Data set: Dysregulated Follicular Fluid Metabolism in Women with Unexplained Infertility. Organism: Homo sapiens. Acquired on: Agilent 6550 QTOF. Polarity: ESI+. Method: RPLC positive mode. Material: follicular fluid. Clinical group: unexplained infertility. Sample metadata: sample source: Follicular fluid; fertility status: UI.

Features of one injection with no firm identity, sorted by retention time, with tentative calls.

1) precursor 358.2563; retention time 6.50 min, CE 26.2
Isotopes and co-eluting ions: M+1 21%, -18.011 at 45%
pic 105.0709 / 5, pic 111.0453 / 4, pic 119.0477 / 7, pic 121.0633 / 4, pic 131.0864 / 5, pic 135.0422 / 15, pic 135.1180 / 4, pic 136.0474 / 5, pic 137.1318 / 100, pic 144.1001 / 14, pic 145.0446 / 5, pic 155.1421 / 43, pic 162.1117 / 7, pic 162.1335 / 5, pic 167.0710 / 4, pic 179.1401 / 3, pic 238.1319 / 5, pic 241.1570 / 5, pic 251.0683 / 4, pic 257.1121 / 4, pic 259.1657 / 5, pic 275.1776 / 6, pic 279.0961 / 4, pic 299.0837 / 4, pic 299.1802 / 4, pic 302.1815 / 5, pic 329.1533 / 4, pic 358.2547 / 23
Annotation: By mass alone: 162.1117 C7H16NO3+, 155.1421 C10H19O+, 137.1318 C10H17+. Candidate ion formulas, none certain: C19H36NO5+, score 0.17.

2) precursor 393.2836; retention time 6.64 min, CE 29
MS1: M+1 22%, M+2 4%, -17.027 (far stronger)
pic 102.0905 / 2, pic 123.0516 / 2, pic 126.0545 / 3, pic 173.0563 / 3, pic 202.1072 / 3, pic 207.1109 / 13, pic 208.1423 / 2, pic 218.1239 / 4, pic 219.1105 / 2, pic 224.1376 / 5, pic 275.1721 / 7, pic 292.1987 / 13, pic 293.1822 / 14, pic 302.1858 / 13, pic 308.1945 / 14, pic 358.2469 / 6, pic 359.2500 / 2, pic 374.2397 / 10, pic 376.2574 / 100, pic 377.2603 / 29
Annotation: Ion C21H37N4O3+, likely [M+NH4]+ of C21H33N3O3; structure open. Class: Benzene and substituted derivatives. Estimated probability 0.86.
Chance of each structure for C21H33N3O3 [M+NH4]+: CC(C)(C)C(=O)Nc1cc(NC(=O)C(C)(C)C)cc(NC(=O)C(C)(C)C)c1 0.52; N-[3,5-bis(2-methylbutanoylamino)phenyl]-2-methylbutanamide, CCC(C)C(=O)Nc1cc(NC(=O)C(C)CC)cc(NC(=O)C(C)CC)c1 0.05; something else 0.43
Fragment ions: 207.1109: C11H15N2O2+; 224.1376: C11H18N3O2+; 302.1858: C19H26O3+•; 308.1945: C16H26N3O3+; 358.2469: C21H32N3O2+; 376.2574: C21H34N3O3+

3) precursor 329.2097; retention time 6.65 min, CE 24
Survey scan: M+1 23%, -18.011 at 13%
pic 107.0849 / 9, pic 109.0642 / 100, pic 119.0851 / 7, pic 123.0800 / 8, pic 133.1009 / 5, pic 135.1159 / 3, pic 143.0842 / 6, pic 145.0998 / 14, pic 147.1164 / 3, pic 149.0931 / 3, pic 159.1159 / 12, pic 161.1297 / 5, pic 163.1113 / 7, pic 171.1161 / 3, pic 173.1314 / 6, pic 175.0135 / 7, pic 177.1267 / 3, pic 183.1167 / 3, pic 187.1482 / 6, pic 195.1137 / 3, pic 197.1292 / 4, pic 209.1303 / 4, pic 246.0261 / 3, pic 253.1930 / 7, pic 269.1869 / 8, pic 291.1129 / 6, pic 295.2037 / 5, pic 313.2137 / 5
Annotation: Ion C21H29O3+, likely [M+H]+ of C21H28O3; structure open. Class: Steroids and steroid derivatives. Estimated probability 0.74.
Chance of each structure: CC(=O)C12OC1CC1C3CCC4=CC(=O)CCC4(C)C3CCC12C as [M+H]+ 0.22; CC12CCC(=O)C=C1CCC1C2CCC2(C)C1CCC21OCC1=O as [M+H]+ 0.12; CC(=O)C1(OO)CCC2C3CCC4=CC(=O)CCC4(C)C3CCC21C as [M+H-H2O]+ 0.06; 21-Hydroxypregna-4,16-diene-3,20-dione, CC12CCC(=O)C=C1CCC1C2CCC2(C)C(C(=O)CO)=CCC12 as [M+H]+ 0.05; something else 0.55
Fragment ions: 107.0849: C8H11+; 109.0642: C7H9O+; 119.0851: C9H11+; 123.0800: C8H11O+; 133.1009: C10H13+; 143.0842: C11H11+; 145.0998: C11H13+; 159.1159: C12H15+; 163.1113: C11H15O+; 173.1314: C13H17+; 209.1303: C16H17+; 253.1930: C19H25+

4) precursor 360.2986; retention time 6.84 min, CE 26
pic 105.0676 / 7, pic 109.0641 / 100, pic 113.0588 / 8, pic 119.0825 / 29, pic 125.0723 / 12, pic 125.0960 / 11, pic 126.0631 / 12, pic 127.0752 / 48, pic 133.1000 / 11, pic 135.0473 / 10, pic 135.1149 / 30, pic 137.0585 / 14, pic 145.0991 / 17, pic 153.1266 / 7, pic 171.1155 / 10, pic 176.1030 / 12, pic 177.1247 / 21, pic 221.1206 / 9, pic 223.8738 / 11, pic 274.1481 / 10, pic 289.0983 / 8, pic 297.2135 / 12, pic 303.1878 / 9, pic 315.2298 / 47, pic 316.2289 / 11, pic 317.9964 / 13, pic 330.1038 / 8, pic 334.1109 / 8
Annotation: By mass alone: 171.1155 C13H15+, 153.1266 C10H17O+, 133.1000 C10H13+, 127.0752 C7H11O2+, 125.0960 C8H13O+, 113.0588 C6H9O2+, 109.0641 C7H9O+.

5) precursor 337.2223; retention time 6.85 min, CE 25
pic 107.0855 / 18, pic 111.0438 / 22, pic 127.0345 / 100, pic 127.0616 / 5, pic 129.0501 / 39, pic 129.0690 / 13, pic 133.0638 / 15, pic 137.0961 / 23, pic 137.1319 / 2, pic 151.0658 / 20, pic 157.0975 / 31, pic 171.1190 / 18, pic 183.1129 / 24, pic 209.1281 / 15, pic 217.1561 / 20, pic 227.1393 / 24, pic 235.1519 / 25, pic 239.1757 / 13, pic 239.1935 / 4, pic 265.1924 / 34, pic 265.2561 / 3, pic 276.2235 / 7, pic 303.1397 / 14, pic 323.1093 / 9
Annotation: By mass alone: 129.0690 C10H9+, 111.0438 C6H7O2+, 107.0855 C8H11+.

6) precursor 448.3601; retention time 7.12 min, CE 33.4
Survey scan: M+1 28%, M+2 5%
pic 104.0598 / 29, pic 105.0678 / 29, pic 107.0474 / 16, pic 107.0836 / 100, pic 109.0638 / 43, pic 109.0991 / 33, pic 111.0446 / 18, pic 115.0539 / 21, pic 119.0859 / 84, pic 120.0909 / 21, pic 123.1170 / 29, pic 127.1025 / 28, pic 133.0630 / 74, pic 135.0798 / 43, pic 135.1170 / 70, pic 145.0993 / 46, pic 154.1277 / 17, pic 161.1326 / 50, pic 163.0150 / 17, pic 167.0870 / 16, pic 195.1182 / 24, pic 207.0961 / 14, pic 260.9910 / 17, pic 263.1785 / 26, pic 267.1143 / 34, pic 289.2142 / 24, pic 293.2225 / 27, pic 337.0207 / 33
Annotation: By mass alone: 135.0798 C9H11O+, 115.0539 C9H7+.

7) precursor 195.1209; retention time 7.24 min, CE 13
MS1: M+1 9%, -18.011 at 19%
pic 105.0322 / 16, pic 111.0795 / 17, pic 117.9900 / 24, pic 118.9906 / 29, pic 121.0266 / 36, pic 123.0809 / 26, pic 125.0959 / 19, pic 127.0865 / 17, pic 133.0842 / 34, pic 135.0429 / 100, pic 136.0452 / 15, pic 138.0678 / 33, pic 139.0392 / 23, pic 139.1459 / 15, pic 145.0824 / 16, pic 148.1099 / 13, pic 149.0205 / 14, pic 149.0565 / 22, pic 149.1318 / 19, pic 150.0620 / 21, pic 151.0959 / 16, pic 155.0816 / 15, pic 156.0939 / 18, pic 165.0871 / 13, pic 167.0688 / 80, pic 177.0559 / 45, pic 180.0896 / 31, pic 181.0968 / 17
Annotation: Neutral losses: C2H7N to 150.0620. By mass alone: 149.1318 C11H17+, 127.0865 C6H11N2O+.

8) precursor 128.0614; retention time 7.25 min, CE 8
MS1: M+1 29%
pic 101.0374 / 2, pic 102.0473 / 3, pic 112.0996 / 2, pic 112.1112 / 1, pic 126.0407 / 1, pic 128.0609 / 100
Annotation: By mass alone: 101.0374 C8H5+.

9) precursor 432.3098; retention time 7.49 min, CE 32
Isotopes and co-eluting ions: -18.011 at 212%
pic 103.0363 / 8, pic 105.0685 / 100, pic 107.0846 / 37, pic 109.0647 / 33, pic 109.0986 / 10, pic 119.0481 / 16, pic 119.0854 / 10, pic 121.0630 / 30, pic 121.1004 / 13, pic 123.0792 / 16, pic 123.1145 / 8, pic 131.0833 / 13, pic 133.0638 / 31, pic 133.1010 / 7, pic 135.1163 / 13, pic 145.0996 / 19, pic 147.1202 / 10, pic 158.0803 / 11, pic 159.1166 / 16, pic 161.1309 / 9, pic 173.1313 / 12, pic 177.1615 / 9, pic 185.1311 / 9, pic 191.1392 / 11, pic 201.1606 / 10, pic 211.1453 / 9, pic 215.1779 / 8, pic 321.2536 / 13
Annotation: Tentative composition C26H42NO4+. Estimated probability 0.83.
Fragment ions: 105.0685: C8H9+; 107.0846: C8H11+; 109.0647: C7H9O+; 119.0481: C8H7O+; 119.0854: C9H11+; 121.1004: C9H13+; 123.0792: C8H11O+; 133.0638: C9H9O+; 133.1010: C10H13+; 135.1163: C10H15+; 145.0996: C11H13+; 158.0803: C7H12NO3+; 159.1166: C12H15+; 161.1309: C12H17+; 173.1313: C13H17+; 185.1311: C14H17+; 215.1779: C16H23+

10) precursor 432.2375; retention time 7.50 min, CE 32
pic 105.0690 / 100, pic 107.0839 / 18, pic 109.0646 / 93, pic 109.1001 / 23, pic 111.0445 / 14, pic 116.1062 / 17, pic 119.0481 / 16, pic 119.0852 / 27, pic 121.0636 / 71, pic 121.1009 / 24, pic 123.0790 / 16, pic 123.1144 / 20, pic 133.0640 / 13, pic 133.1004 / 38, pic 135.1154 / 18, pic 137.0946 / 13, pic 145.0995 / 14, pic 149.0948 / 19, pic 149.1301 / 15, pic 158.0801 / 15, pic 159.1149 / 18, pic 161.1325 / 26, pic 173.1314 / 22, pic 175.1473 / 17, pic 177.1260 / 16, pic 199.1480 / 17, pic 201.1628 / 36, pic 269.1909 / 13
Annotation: Ion formula C24H34NO6+; adduct and structure open. A better scan would help confirm this. Estimated probability 0.94. The spectrum may be mixed.
Fragment ions: 105.0690: C8H9+; 107.0839: C8H11+; 109.0646: C7H9O+; 109.1001: C8H13+; 116.1062: C6H14NO+; 119.0481: C8H7O+; 119.0852: C9H11+; 121.0636: C8H9O+; 121.1009: C9H13+; 123.0790: C8H11O+; 133.0640: C9H9O+; 133.1004: C10H13+; 135.1154: C10H15+; 137.0946: C9H13O+; 145.0995: C11H13+; 149.0948: C10H13O+; 158.0801: C7H12NO3+; 159.1149: C12H15+; 161.1325: C12H17+; 173.1314: C13H17+; 175.1473: C13H19+; 177.1260: C12H17O+; 201.1628: C15H21+

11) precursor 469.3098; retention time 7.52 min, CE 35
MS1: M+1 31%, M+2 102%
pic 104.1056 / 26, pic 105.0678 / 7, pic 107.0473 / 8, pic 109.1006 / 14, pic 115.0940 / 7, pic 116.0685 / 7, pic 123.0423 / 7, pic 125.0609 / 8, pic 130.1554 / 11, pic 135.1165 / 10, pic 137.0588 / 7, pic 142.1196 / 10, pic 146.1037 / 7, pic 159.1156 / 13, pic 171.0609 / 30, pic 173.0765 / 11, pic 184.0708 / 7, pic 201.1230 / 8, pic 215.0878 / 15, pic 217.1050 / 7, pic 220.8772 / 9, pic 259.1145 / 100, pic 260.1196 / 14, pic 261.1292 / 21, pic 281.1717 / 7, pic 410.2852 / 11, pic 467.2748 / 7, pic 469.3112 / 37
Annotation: By mass alone: 159.1156 C12H15+, 135.1165 C10H15+, 109.1006 C8H13+.

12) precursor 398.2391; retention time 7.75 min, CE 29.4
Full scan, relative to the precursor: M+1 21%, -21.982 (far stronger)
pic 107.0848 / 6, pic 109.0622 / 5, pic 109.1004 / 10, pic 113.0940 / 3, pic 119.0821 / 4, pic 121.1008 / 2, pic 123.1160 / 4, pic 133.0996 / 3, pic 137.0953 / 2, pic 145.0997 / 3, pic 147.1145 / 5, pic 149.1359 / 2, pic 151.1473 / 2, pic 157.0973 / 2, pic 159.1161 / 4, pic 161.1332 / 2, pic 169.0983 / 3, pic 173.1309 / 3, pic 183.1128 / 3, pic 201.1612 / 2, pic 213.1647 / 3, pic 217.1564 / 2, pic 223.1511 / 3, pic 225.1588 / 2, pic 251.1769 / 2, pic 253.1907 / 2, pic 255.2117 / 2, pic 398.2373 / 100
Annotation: Ion C21H33N3NaO3+, likely [M+Na]+ of C21H33N3O3; structure open. Another ion of the same compound would help confirm this. Estimated probability 0.70.
Fragment ions: 107.0848: C8H11+; 109.0622: C5H10NaO+; 109.1004: C8H13+; 121.1008: C9H13+; 123.1160: C9H15+; 133.0996: C10H13+; 137.0953: C9H13O+; 145.0997: C11H13+; 151.1473: C11H19+; 159.1161: C12H15+; 173.1309: C13H17+; 217.1564: C15H21O+; 225.1588: C12H21N2O2+; 251.1769: C19H23+; 398.2373: precursor

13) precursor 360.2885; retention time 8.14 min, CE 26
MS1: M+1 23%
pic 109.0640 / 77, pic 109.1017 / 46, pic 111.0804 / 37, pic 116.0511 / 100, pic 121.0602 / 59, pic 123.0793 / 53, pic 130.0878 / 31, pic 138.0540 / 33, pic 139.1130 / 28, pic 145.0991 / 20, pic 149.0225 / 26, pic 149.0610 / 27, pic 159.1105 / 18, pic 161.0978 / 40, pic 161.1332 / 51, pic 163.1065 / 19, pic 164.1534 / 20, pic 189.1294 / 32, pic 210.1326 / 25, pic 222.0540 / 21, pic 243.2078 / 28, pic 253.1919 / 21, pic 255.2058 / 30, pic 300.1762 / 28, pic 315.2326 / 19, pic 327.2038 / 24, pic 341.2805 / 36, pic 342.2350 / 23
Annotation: Tentative composition C23H38NO2+. A better scan would help confirm this. Much of the strong signal is not assigned to this ion.

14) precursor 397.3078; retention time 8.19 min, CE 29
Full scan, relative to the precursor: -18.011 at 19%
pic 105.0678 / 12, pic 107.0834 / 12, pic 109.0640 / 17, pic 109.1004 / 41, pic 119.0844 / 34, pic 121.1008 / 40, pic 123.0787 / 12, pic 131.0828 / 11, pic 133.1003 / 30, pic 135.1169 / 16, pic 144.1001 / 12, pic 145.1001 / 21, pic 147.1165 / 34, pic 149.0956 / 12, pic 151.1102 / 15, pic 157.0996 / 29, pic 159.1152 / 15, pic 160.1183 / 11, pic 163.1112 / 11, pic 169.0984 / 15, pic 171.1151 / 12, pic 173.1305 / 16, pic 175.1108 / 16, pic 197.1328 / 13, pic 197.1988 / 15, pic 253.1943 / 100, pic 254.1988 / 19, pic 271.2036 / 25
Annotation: Ion C27H41O2+, likely [M+H]+ of C27H40O2; structure open. Estimated probability 0.76.
Fragment ions: 109.0640: C7H9O+; 109.1004: C8H13+; 119.0844: C9H11+; 121.1008: C9H13+; 133.1003: C10H13+; 135.1169: C10H15+; 145.1001: C11H13+; 147.1165: C11H15+; 149.0956: C10H13O+; 151.1102: C10H15O+; 157.0996: C12H13+; 159.1152: C12H15+; 163.1112: C11H15O+; 171.1151: C13H15+; 173.1305: C13H17+; 175.1108: C12H15O+; 253.1943: C19H25+; 271.2036: C19H27O+

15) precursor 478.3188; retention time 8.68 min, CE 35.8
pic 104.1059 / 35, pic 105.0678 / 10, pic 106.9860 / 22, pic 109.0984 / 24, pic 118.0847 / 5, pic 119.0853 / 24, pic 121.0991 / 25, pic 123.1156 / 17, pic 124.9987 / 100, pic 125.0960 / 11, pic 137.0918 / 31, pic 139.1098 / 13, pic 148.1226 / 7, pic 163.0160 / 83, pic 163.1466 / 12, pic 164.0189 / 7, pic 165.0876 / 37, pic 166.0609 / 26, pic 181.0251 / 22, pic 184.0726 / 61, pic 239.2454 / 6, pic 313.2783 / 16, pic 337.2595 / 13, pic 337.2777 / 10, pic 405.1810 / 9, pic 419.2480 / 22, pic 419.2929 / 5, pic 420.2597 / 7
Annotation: By mass alone: 163.1466 C12H19+, 125.0960 C8H13O+, 123.1156 C9H15+, 119.0853 C9H11+, 104.1059 C5H14NO+.

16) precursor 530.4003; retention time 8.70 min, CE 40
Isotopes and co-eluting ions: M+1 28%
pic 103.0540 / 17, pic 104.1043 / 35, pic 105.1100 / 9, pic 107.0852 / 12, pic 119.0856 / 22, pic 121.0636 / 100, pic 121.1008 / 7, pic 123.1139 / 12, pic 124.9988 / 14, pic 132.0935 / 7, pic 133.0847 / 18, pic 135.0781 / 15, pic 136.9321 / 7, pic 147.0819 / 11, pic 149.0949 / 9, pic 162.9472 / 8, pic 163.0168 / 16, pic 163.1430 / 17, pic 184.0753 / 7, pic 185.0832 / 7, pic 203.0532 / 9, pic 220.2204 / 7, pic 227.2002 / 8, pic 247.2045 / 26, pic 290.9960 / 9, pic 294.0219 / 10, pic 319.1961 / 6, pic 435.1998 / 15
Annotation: By mass alone: 163.1430 C7H19N2O2+, 121.1008 C9H13+, 107.0852 C8H11+, 103.0540 C8H7+.

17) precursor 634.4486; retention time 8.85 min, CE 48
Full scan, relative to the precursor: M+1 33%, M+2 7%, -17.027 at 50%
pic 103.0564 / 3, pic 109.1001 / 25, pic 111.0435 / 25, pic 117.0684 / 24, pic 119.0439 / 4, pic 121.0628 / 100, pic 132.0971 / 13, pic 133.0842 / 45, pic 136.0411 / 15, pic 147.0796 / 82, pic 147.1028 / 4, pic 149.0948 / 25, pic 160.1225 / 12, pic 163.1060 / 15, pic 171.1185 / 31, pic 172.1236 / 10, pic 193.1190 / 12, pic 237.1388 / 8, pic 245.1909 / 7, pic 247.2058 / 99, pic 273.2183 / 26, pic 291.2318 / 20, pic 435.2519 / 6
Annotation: Tentative composition C33H64NO10+. A better scan would help confirm this.

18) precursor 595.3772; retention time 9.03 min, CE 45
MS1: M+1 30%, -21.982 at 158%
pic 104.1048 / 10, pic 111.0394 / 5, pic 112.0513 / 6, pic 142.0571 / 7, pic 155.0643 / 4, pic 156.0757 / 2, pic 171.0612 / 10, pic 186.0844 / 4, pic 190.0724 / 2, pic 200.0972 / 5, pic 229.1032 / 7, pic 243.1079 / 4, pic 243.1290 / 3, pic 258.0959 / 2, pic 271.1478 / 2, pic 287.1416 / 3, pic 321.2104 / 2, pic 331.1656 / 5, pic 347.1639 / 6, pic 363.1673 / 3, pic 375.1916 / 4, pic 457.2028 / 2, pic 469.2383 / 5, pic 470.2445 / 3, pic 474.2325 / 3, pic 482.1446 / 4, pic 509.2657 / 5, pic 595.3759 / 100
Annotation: By mass alone: 156.0757 C6H10N3O2+.

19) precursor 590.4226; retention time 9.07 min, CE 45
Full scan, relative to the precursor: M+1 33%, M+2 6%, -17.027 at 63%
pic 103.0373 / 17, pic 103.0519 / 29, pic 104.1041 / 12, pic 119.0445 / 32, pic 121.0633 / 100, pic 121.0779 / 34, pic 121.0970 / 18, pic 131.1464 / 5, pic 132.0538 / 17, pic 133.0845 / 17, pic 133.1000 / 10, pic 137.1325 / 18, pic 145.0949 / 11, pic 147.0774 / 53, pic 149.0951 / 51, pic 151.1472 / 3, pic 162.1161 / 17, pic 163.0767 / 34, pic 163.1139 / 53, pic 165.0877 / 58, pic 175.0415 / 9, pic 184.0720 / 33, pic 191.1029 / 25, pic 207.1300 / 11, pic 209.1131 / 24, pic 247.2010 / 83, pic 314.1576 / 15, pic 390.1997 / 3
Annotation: By mass alone: 149.0951 C10H13O+, 133.1000 C10H13+.
